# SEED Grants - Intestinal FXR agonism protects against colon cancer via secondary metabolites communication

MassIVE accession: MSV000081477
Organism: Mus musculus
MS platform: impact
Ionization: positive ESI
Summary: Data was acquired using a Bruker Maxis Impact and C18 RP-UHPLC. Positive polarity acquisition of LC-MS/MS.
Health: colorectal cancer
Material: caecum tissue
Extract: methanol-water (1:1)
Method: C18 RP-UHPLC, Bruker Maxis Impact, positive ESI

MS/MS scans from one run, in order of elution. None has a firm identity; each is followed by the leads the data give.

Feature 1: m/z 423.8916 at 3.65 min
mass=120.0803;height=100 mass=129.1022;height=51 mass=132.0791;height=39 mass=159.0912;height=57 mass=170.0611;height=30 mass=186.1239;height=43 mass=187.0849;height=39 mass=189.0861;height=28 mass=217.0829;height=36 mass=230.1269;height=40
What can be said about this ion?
Fragments with one fitting formula: 159.0912 C10H11N2+, 120.0803 C8H10N+.

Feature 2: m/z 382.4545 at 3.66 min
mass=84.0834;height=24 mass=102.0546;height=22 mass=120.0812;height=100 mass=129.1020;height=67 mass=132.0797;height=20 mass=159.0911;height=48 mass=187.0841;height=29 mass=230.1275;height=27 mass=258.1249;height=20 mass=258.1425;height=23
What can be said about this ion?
Fragments with one fitting formula: 159.0911 C10H11N2+, 120.0812 C8H10N+, 102.0546 C4H8NO2+.

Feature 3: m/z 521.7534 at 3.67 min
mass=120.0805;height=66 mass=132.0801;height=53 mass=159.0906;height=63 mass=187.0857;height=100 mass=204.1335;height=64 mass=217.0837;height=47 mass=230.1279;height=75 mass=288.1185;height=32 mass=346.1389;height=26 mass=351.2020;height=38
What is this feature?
Fragments with one fitting formula: 132.0801 C9H10N+, 120.0805 C8H10N+.

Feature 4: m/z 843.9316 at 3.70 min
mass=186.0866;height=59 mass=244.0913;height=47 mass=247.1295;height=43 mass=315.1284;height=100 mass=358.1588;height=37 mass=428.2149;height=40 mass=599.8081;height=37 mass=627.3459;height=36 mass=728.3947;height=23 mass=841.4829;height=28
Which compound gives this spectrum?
Not annotated.

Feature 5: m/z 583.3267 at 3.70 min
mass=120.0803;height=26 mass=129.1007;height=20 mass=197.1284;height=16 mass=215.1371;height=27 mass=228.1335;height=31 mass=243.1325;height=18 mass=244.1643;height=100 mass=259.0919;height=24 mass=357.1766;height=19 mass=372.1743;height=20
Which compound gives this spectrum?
Fragments with one fitting formula: 120.0803 C8H10N+.

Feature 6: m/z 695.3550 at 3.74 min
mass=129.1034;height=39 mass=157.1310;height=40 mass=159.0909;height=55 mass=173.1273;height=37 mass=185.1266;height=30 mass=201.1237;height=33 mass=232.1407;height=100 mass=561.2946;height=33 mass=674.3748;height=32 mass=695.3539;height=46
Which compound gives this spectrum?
Fragments with one fitting formula: 159.0909 C10H11N2+.

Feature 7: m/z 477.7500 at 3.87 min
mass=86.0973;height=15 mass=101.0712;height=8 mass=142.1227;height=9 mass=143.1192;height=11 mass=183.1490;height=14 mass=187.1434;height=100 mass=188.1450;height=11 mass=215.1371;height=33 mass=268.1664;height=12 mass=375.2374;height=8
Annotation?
Fragments with one fitting formula: 142.1227 C8H16NO+, 101.0712 C4H9N2O+, 86.0973 C5H12N+.

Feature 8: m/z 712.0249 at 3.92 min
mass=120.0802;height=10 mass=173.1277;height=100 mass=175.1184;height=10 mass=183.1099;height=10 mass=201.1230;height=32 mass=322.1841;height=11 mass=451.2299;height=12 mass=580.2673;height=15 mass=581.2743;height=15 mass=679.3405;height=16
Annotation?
Fragments with one fitting formula: 120.0802 C8H10N+.

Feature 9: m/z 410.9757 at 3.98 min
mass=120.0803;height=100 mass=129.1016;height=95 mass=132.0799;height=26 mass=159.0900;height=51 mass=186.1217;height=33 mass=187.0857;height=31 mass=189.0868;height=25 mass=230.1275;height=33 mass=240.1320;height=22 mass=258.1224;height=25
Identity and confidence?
Fragments with one fitting formula: 132.0799 C9H10N+, 120.0803 C8H10N+.

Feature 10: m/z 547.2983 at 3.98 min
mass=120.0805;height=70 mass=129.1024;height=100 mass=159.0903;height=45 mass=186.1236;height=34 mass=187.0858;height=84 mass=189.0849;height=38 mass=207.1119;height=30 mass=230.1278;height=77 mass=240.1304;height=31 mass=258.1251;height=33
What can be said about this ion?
Fragments with one fitting formula: 129.1024 C6H13N2O+, 120.0805 C8H10N+.

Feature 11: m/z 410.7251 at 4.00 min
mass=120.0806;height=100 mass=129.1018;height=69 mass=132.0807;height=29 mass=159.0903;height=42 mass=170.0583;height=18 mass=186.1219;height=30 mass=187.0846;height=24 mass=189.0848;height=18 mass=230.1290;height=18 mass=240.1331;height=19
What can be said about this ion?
Fragments with one fitting formula: 132.0807 C9H10N+, 120.0806 C8H10N+.

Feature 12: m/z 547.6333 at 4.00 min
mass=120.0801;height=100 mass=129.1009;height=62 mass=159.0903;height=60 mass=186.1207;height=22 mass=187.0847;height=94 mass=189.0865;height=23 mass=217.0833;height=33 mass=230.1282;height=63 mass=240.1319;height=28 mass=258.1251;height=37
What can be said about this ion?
Fragments with one fitting formula: 120.0801 C8H10N+.

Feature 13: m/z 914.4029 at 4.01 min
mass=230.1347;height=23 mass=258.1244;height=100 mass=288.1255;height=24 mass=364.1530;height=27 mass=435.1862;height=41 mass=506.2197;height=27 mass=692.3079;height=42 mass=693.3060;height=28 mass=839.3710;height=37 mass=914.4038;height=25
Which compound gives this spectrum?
Neutral losses: C2H5NO2 to 839.3710.

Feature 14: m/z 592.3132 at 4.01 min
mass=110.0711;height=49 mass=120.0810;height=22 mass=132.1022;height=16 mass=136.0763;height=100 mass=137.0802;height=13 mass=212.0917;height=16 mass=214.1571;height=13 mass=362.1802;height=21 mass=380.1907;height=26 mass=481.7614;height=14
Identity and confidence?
Fragments with one fitting formula: 136.0763 C8H10NO+, 132.1022 C6H14NO2+, 120.0810 C8H10N+.

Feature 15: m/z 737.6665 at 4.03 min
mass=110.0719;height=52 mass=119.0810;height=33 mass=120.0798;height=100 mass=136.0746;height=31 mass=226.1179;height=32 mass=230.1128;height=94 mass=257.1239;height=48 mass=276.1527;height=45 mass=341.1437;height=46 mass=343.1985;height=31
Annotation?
Unknown.

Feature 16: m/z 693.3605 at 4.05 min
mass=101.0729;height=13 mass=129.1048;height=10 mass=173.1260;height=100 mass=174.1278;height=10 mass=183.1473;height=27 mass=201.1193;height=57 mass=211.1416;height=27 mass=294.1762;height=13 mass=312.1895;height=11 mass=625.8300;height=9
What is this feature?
Unknown.

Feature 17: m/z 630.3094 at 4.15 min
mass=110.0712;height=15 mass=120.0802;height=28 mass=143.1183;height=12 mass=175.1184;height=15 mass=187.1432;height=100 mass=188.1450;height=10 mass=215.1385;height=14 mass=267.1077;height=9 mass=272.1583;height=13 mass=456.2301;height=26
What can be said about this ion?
Fragments with one fitting formula: 143.1183 C7H15N2O+, 120.0802 C8H10N+.

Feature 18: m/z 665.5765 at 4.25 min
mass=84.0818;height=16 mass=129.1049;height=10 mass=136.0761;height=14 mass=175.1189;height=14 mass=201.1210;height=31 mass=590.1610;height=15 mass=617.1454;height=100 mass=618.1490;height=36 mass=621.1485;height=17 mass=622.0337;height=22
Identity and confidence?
Fragments with one fitting formula: 136.0761 C8H10NO+.

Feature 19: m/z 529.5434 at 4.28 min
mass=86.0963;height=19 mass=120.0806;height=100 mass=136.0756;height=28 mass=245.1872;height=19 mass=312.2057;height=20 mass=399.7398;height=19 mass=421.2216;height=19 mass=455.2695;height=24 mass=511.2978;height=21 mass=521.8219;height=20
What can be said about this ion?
Fragments with one fitting formula: 120.0806 C8H10N+, 86.0963 C5H12N+.

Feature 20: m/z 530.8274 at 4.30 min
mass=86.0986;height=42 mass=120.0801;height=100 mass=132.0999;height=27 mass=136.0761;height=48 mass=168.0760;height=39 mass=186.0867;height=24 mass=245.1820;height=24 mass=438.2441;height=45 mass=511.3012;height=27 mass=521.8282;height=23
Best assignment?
Fragments with one fitting formula: 136.0761 C8H10NO+, 120.0801 C8H10N+.

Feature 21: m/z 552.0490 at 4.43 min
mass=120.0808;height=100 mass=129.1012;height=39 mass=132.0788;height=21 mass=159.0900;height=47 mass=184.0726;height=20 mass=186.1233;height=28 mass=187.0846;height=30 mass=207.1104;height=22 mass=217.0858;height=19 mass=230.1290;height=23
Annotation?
Fragments with one fitting formula: 120.0808 C8H10N+.

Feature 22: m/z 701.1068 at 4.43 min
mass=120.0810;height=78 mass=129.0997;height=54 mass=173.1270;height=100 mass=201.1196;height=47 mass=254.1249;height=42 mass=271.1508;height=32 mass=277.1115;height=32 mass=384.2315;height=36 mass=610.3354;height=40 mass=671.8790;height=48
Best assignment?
Fragments with one fitting formula: 120.0810 C8H10N+.

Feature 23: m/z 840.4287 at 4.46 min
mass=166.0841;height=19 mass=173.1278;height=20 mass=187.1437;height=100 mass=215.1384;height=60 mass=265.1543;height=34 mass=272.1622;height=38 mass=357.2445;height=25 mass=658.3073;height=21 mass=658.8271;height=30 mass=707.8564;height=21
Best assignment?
Not annotated.

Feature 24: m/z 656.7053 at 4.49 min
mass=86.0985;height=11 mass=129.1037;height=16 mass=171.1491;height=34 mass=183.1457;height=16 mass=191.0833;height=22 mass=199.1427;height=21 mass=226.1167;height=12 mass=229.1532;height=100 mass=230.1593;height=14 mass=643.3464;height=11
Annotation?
No confident match or formula.

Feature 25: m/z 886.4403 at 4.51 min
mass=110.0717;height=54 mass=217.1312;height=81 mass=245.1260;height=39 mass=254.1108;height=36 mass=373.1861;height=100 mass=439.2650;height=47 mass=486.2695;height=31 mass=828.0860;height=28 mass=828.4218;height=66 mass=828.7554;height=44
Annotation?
Not annotated.

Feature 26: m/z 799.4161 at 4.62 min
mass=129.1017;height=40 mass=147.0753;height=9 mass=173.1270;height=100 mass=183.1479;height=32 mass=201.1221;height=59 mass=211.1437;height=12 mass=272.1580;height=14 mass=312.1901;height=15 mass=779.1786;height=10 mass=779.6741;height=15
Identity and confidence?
Fragments with one fitting formula: 147.0753 C5H11N2O3+.

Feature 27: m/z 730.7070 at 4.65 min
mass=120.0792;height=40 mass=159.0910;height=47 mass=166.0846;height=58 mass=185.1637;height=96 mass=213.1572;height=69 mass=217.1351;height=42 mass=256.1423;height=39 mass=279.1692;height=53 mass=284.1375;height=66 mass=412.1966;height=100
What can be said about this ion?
Fragments with one fitting formula: 159.0910 C10H11N2+.

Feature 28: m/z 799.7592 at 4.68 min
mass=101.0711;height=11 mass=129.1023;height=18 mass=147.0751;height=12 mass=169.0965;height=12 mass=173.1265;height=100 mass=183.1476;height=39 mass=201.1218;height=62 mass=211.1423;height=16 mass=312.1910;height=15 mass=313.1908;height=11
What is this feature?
Fragments with one fitting formula: 147.0751 C5H11N2O3+, 101.0711 C4H9N2O+.

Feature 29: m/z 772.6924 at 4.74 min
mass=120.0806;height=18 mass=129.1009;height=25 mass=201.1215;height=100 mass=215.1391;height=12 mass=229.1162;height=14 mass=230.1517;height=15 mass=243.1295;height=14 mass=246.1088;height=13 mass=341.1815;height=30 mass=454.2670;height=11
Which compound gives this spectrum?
Fragments with one fitting formula: 120.0806 C8H10N+.

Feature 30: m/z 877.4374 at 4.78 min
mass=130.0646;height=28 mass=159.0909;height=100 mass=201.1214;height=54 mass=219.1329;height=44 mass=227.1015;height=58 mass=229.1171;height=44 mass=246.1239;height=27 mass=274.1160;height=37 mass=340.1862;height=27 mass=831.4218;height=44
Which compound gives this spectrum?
Fragments with one fitting formula: 159.0909 C10H11N2+, 130.0646 C9H8N+.

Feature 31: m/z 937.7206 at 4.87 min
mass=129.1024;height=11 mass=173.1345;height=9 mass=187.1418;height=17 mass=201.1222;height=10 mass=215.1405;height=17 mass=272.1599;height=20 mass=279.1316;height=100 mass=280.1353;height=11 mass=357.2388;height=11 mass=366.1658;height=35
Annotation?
Fragments with one fitting formula: 129.1024 C6H13N2O+.

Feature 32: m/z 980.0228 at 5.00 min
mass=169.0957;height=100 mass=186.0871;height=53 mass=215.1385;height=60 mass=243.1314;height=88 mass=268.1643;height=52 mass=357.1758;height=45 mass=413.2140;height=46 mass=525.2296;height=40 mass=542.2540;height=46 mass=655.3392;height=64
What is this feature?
No confident match or formula.

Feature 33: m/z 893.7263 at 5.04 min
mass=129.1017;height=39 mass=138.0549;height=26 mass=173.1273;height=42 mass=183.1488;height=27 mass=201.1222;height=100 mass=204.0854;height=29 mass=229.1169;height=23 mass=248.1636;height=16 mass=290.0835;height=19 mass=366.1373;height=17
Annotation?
Not annotated.

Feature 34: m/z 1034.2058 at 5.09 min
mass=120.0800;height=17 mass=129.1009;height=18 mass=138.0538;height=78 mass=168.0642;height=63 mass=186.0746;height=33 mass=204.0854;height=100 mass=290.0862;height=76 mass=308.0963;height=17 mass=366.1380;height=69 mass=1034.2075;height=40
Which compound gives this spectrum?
Fragments with one fitting formula: 120.0800 C8H10N+.
